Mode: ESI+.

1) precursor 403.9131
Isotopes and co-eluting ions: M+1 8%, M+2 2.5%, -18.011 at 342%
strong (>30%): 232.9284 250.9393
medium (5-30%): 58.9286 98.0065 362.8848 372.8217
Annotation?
Reads as inorganic or metal-containing ion. Retention 612 s. Collision energy 30.

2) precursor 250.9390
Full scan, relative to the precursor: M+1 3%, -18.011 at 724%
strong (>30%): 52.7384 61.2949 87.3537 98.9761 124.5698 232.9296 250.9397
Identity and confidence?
Reads as inorganic or metal-containing ion. A better scan would help confirm this. Retention 613 s. Collision energy 30.

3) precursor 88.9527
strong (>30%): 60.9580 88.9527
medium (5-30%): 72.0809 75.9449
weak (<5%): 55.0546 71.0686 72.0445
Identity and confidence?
Reads as inorganic or metal-containing ion. Retention 614 s. Collision energy 30.

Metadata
Organism or sample type: Arabidopsis thaliana
MS platform: Thermo Q Exactive HF hybrid Orbitrap
Material: plant tissue
Method: HILIC amide, positive mode
Study: Arabidopsis Nit1 knockout metabolomics
Accession: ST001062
